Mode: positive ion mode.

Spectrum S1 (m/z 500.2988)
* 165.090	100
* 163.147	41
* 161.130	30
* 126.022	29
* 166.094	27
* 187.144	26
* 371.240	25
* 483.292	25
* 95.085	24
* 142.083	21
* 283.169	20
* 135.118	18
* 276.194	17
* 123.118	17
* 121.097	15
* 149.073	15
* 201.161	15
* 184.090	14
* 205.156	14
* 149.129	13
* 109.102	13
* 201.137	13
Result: Small ions: 121.097 C4H13N2O2+, 95.085 C7H11+. Formula: undetermined. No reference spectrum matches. Retention time: 356 s.

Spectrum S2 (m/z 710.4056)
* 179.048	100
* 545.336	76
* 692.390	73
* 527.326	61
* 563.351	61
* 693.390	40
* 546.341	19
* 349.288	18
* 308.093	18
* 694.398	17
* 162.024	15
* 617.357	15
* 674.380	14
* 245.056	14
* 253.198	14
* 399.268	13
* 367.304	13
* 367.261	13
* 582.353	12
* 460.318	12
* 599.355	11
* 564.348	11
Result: Precursor loses 2 H2O to 674.380. Formula: undetermined. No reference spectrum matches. Retention time: 318 s.

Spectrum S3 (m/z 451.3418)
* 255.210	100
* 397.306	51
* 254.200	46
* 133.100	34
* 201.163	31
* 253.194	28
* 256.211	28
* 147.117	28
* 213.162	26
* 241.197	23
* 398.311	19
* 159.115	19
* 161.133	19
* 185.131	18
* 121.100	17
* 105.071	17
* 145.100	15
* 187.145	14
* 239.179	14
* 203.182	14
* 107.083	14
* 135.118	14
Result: Tentative composition C27H47O5+. Another ion of the same compound would help confirm this. Retention time: 334 s.

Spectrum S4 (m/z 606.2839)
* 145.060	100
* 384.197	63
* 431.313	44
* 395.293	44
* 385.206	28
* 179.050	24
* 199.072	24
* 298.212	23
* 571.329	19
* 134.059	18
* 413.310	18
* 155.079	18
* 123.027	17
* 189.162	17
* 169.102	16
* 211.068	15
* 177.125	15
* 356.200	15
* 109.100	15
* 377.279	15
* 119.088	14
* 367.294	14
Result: Small ions: 145.060 C5H9N2O3+, 109.100 C8H13+. Formula: undetermined. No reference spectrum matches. Retention time: 344 s.

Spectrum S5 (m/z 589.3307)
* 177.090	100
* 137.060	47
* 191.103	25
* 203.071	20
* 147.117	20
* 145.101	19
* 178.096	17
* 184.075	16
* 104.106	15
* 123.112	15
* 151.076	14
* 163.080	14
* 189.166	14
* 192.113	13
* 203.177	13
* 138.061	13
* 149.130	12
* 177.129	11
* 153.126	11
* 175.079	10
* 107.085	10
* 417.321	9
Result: Small ions: 107.085 C8H11+, 104.106 C5H14NO+. Often a marker: 104.106 (choline); isomers are possible. Formula: undetermined. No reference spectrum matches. Retention time: 352 s.

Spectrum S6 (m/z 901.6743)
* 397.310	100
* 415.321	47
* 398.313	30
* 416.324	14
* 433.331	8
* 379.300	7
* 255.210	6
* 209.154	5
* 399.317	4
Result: Ion formula C54H93O10+; adduct and structure open. Retention time: 333 s.

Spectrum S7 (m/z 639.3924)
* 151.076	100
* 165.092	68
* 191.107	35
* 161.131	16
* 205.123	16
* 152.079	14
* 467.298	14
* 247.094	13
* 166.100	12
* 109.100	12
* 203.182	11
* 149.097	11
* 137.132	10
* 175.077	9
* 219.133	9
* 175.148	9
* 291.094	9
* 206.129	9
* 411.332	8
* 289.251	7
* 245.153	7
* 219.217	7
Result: Small ions: 161.131 C12H17+, 137.132 C10H17+. Formula: undetermined. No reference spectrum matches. Retention time: 363 s.

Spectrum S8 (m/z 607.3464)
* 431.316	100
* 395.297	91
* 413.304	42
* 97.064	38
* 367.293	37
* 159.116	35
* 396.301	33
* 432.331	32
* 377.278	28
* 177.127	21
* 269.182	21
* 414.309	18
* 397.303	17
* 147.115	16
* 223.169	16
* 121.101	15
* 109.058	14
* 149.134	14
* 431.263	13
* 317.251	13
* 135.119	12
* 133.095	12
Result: Ion formula C33H51O10+; adduct and structure open. Retention time: 348 s.

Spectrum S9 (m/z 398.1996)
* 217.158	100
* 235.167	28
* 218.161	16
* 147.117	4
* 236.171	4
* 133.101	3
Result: Tentative composition C20H32NO5S+. (p = 0.67). Retention time: 325 s.
Annotated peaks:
- 217.158 = C15H21O+
- 235.167 = C15H23O2+

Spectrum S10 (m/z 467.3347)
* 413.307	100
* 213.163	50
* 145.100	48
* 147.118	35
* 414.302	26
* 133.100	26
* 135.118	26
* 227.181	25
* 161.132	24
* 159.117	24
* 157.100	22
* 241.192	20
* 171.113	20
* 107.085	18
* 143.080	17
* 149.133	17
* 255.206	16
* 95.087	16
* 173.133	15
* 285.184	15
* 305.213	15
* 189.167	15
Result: Tentative composition C27H47O6+. This spectrum alone may not be enough to confirm it. Retention time: 328 s.

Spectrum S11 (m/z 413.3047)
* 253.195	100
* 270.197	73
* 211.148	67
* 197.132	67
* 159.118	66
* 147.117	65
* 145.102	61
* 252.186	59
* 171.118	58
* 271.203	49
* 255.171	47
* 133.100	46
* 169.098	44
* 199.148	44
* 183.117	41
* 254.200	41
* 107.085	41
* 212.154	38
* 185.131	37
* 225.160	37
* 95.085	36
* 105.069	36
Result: Ion formula C27H41O3+; adduct and structure open. Possibly formed in the source. Retention time: 316 s.

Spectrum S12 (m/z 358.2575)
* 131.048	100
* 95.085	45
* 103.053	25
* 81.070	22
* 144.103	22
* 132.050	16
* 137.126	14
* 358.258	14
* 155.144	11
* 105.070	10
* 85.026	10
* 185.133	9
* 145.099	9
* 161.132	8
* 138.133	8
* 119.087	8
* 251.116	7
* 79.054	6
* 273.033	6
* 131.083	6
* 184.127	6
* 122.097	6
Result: Small ions: 161.132 C12H17+, 105.070 C8H9+, 103.053 C8H7+, 95.085 C7H11+, 79.054 C6H7+. Formula: undetermined. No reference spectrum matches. Retention time: 306 s.

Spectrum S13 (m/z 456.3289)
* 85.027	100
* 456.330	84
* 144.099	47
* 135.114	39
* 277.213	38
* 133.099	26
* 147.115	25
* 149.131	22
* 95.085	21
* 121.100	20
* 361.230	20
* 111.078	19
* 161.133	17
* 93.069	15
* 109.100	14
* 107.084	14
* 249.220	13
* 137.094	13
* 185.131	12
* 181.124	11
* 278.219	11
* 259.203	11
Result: Small ions: 121.100 C9H13+, 109.100 C8H13+, 107.084 C8H11+, 95.085 C7H11+. Formula: undetermined. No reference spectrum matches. Retention time: 351 s.

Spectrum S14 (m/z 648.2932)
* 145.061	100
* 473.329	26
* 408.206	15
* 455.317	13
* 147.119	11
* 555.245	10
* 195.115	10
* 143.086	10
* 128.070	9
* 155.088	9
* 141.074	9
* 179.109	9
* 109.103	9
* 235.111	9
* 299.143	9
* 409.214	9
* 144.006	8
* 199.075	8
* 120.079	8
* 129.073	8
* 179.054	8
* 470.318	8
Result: Small ions: 128.070 C6H10NO2+. Formula: undetermined. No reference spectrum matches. Retention time: 340 s.

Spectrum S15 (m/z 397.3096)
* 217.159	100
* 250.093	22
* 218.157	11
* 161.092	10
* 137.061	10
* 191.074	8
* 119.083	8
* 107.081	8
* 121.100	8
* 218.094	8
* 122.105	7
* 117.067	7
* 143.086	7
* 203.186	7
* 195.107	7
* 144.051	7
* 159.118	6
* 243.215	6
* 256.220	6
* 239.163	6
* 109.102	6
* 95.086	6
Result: Tentative composition C27H41O2+. (p = 0.84). Retention time: 364 s.
Chance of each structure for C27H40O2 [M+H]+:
- 11% delta-Tocotrienol, CC(C)=CCCC(C)=CCCC(C)=CCCC1(C)CCc2cc(O)cc(C)c2O1
- 7% CC(C=CC=C(C)C=CC1=C(C)CC(O)CC1(C)C)=CC=CC=C(C)CCCO
- 82% not listed
Annotated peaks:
- 95.086 = C7H11+
- 109.102 = C8H13+
- 121.100 = C9H13+
- 217.159 = C15H21O+

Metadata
Source: Mus musculus
Mass spectrometer: maXis
Extract: methanol-water (7:3)
Health: healthy
Treatment: vehicle gavage
Background: antibiotic treated (ampicillin, vancomycin, neomycin, metronidazole)
Material: gall bladder
Method: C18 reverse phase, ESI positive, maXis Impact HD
Data set: Antibiotic Mice All Tissue
